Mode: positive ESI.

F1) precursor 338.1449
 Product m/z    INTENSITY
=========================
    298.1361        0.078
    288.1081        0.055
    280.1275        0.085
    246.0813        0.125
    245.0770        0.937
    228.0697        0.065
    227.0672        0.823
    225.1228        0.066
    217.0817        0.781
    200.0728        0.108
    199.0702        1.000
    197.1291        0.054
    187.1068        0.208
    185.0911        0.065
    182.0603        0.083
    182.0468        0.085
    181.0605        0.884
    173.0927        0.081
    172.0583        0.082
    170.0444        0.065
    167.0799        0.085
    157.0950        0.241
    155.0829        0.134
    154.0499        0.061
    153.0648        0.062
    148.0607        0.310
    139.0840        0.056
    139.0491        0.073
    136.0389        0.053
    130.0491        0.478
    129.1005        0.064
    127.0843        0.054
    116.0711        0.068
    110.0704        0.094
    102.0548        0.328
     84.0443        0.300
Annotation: By mass alone: 130.0491 C5H8NO3+, 102.0548 C4H8NO2+, 84.0443 C4H6NO+. Possible markers: 84.0443 (glutamate or glutamine fragment). It comes off at 1.4 min.

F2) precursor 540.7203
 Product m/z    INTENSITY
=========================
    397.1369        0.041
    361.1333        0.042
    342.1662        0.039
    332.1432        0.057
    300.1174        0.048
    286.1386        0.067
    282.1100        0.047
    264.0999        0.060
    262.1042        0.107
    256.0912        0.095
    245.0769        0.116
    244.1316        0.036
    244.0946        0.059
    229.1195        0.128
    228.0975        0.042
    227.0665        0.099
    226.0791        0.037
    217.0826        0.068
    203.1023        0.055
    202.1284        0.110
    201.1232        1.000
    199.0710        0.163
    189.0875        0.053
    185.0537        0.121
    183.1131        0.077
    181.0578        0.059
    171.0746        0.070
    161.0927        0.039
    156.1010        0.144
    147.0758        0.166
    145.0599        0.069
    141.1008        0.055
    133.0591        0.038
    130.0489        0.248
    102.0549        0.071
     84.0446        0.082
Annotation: By mass alone: 102.0549 C4H8NO2+, 84.0446 C4H6NO+. It comes off at 1.5 min.

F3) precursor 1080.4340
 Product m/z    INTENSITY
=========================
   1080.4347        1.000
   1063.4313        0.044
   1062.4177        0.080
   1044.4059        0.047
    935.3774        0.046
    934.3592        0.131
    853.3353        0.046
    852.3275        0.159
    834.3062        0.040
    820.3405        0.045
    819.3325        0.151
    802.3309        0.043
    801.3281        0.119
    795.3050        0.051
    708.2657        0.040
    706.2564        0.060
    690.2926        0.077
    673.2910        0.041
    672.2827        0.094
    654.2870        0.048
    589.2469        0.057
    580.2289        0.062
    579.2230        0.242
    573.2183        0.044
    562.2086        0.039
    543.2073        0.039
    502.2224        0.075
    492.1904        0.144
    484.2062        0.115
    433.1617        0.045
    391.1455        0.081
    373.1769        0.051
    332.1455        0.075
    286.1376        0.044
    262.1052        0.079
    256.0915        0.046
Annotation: Losses from the precursor: H2O to 1062.4177, 2 H2O to 1044.4059. It comes off at 1.5 min.

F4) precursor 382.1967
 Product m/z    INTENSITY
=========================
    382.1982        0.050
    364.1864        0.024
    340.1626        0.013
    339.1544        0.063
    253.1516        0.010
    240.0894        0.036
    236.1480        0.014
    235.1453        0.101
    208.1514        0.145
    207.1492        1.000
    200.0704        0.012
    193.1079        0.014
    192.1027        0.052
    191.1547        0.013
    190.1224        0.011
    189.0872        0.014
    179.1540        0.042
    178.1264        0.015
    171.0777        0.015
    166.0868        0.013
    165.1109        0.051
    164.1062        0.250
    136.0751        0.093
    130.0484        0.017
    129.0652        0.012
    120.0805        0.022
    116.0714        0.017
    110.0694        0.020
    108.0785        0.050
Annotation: Ion formula probably C18H28N3O6+. It comes off at 1.6 min.

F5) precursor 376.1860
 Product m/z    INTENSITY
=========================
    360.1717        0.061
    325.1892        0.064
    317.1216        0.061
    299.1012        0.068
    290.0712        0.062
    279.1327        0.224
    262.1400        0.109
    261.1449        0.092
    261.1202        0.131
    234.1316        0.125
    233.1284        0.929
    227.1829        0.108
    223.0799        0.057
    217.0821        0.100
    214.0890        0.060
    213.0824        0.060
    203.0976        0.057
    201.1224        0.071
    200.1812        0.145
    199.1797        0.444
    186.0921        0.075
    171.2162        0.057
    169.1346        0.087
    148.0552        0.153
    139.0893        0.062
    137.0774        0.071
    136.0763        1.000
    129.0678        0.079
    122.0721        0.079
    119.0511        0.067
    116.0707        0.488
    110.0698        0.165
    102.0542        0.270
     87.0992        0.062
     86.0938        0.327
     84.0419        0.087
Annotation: Fragments: 279.1327 C14H19N2O4+, 233.1284 C13H17N2O2+, 136.0763 C8H10NO+, 116.0707 C5H10NO2+, 110.0698 C5H8N3+, 102.0542 C4H8NO2+. Ion C19H26N3O5+, likely [M+H]+ of C19H25N3O5; structure open. It comes off at 1.6 min.
Candidates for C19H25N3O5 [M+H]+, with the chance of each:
- Pro-Tyr-Pro, O=C(NC(Cc1ccc(O)cc1)C(=O)N1CCCC1C(=O)O)C1CCCN1 (20%)
- Tyr-Pro-Pro, NC(Cc1ccc(O)cc1)C(=O)N1CCCC1C(=O)N1CCCC1C(=O)O (9%)
- O=C(NC(Cc1ccccc1O)C(=O)N1CCCC1C(=O)O)C1CCCN1 (in silico) (4%)
- O=C(NC(Cc1cccc(O)c1)C(=O)N1CCCC1C(=O)O)C1CCCN1 (in silico) (3%)
- not listed (64%)

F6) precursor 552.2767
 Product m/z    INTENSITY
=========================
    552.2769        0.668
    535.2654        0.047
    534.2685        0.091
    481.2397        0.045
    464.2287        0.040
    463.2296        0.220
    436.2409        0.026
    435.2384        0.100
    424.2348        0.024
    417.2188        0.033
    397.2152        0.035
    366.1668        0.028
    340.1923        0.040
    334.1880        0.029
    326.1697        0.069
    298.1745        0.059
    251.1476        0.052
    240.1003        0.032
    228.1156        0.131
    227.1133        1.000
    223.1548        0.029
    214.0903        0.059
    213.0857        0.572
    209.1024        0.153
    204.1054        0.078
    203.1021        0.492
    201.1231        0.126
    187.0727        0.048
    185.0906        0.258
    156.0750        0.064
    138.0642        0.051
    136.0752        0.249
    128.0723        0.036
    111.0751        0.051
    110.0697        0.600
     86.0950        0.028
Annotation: Peaks explained: 534.2685 C24H36N7O7+, 463.2296 C21H31N6O6+, 201.1231 C9H17N2O3+, 185.0906 C8H13N2O3+, 136.0752 C8H10NO+, 110.0697 C5H8N3+. Ion C24H38N7O8+, likely [M+H]+ of C24H37N7O8; structure open. It comes off at 1.6 min.

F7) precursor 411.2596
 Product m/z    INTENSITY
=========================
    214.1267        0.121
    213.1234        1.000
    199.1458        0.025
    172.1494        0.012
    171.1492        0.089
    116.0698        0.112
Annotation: Peaks explained: 213.1234 C10H17N2O3+, 171.1492 C9H19N2O+, 116.0698 C5H10NO2+. [M+H]+ of C20H34N4O5; probably CC(C)C(N)C(=O)NC(C(=O)N1CCCC1C(=O)N1CCCC1C(=O)O)C(C)C or a near isomer. It comes off at 1.7 min.
Candidates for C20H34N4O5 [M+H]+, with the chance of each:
- CC(C)C(N)C(=O)NC(C(=O)N1CCCC1C(=O)N1CCCC1C(=O)O)C(C)C (78%)
- not listed (22%)

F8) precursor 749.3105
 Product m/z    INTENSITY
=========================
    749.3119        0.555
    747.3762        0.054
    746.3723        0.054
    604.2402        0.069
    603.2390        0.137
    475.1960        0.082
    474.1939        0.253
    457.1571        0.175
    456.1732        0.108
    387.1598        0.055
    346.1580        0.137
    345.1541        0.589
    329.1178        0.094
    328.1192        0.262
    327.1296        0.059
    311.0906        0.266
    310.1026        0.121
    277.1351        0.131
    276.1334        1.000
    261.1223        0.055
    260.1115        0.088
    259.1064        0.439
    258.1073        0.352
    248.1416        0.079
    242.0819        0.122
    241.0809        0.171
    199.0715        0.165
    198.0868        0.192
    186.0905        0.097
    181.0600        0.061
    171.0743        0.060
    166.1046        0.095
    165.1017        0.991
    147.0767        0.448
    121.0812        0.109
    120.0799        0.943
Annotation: Main product ions: 276.1334 C14H18N3O3+, 165.1017 C9H13N2O+. Ion formula probably C32H45N8O13+. It comes off at 1.7 min.
Candidates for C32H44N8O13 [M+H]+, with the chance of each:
- C=C(NC(=O)C(CCC(N)=O)NC(=O)C(N)Cc1ccccc1)C(=O)NC(CCC(=O)O)C(=O)NC(CCC(=O)O)C(=O)NC(CCC(N)=O)C(=O)O (in silico) (12%)
- not listed (88%)

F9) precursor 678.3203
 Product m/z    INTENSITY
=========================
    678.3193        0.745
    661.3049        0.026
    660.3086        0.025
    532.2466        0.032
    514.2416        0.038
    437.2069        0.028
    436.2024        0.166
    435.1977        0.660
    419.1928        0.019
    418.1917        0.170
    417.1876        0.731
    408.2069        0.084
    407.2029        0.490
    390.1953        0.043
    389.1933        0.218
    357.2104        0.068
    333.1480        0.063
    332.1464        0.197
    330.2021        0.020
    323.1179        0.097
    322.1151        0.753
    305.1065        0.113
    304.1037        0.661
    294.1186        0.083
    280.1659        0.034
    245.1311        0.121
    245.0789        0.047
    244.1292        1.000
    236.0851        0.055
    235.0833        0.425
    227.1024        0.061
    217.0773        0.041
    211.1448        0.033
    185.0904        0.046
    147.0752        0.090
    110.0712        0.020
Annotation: Assigned ions: 185.0904 C8H13N2O3+, 147.0752 C5H11N2O3+. Ion formula probably C29H44N9O10+. It comes off at 1.8 min.

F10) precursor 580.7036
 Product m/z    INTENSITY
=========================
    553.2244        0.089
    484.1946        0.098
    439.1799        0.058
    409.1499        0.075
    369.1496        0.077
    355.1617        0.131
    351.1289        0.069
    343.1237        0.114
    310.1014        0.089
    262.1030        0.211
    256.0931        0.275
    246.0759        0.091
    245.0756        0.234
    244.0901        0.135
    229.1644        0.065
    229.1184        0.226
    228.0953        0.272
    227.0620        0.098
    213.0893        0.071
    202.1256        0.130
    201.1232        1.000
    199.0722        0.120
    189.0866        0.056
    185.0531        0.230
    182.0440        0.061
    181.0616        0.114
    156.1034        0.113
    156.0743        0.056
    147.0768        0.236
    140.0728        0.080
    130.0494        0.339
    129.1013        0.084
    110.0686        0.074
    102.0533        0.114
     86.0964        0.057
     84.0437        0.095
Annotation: By mass alone: 130.0494 C5H8NO3+, 102.0533 C4H8NO2+, 86.0964 C5H12N+. It comes off at 1.8 min.

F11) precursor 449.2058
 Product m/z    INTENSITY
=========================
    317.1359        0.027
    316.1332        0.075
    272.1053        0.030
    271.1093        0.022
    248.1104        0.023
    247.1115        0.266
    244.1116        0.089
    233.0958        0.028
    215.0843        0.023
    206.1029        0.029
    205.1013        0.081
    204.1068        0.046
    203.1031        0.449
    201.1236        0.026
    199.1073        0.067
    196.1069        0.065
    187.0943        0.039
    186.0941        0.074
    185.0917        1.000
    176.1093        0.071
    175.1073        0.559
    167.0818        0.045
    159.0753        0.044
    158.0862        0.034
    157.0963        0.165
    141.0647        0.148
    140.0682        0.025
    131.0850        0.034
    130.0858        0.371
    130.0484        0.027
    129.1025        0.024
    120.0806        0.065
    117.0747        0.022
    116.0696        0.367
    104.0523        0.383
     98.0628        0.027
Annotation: Fragments: 185.0917 C8H13N2O3+, 175.1073 C7H15N2O3+. [M+H]+ of C18H32N4O7S; a weak lead is CSCCC(NC(=O)C(NC(=O)C(N)C(C)O)C(C)O)C(=O)N1CCCC1C(=O)O or something close to it. Likely class: Carboxylic acids and derivatives. It comes off at 1.8 min.
Candidates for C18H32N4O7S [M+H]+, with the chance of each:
- CSCCC(NC(=O)C(NC(=O)C(N)C(C)O)C(C)O)C(=O)N1CCCC1C(=O)O (59%)
- not listed (41%)

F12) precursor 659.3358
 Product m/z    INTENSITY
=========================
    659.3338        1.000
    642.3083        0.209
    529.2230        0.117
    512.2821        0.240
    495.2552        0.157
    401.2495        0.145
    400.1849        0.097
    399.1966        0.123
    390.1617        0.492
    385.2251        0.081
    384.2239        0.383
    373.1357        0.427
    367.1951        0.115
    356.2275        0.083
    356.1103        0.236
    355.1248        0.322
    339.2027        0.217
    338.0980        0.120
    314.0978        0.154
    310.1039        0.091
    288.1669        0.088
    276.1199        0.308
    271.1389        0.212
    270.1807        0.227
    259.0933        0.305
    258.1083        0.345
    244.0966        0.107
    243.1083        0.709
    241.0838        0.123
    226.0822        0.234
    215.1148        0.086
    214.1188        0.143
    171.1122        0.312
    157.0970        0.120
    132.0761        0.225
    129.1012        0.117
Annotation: Peaks explained: 373.1357 C14H21N4O8+, 270.1807 C13H24N3O3+, 171.1122 C8H15N2O2+, 132.0761 C4H10N3O2+. Ion C27H47N8O11+, likely [M+H]+ of C27H46N8O11; structure open. It comes off at 1.9 min.
Candidates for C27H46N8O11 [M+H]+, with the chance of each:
- CCC(C)C(N)C(=O)NCC(=O)NC(C(=O)NC(CC(N)=O)C(=O)NC(CCC(N)=O)C(=O)NC(CCC(=O)O)C(=O)O)C(C)C (in silico) (16%)
- not listed (84%)

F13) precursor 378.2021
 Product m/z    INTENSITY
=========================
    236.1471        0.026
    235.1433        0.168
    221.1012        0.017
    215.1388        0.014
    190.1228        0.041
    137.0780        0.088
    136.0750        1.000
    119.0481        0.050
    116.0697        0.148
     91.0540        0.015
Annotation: Fragment formulas: 235.1433 C13H19N2O2+, 136.0750 C8H10NO+, 119.0481 C8H7O+, 116.0697 C5H10NO2+. [M+H]+ of C19H27N3O5; probably Tyr-Val-Pro, CC(C)C(NC(=O)C(N)Cc1ccc(O)cc1)C(=O)N1CCCC1C(=O)O or a near isomer. Likely class: Carboxylic acids and derivatives. It comes off at 1.9 min.
Candidates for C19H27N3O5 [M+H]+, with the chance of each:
- Tyr-Val-Pro, CC(C)C(NC(=O)C(N)Cc1ccc(O)cc1)C(=O)N1CCCC1C(=O)O (79%)
- not listed (21%)

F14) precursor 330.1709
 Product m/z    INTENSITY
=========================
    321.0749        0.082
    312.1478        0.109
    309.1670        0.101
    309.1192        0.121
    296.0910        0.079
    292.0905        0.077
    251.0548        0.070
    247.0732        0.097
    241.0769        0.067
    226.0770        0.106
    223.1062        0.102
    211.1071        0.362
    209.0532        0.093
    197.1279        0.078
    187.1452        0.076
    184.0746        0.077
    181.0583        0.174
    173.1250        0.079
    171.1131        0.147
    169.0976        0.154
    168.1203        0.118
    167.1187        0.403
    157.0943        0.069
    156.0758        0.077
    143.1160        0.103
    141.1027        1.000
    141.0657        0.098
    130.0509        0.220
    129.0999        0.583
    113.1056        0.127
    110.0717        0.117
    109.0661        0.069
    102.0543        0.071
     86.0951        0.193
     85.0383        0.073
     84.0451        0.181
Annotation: By mass alone: 141.1027 C7H13N2O+, 86.0951 C5H12N+, 84.0451 C4H6NO+. Possible markers: 84.0451 (glutamate or glutamine fragment). It comes off at 1.9 min.

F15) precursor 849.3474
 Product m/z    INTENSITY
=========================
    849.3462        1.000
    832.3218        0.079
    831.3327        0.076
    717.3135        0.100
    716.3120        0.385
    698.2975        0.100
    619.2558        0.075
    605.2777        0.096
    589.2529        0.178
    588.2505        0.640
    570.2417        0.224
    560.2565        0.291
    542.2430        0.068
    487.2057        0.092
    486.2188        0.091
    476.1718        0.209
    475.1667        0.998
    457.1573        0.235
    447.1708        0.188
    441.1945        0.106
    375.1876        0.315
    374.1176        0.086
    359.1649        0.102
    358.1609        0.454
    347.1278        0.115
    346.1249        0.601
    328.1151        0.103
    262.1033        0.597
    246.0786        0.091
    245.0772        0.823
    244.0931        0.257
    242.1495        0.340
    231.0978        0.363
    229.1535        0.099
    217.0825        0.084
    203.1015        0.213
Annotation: Peaks explained: 832.3218 C33H50N7O18+, 831.3327 C33H51N8O17+, 242.1495 C11H20N3O3+, 229.1535 C11H21N2O3+. Ion formula probably C33H53N8O18+. It comes off at 2.0 min.

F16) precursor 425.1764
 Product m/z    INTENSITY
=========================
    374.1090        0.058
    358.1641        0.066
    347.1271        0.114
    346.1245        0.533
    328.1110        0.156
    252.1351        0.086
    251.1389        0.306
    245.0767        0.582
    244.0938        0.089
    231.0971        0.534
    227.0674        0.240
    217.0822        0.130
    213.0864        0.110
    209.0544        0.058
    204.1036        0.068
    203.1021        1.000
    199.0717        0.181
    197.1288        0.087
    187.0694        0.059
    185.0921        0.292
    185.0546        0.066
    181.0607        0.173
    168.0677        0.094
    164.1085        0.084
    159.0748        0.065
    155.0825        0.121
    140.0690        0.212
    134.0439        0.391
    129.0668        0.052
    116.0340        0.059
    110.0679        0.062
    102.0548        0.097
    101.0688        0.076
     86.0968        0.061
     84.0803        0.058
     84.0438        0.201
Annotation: By mass alone: 102.0548 C4H8NO2+, 86.0968 C5H12N+, 84.0438 C4H6NO+. Possible markers: 84.0438 (glutamate or glutamine fragment). It comes off at 2.0 min.

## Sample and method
Organism or sample type: Staphylococcus aureus
Acquired on: impact
Time: 2.0 h
Strain: LAC
Medium: CA-MHB
Method: positive polarity, MS2
Dataset: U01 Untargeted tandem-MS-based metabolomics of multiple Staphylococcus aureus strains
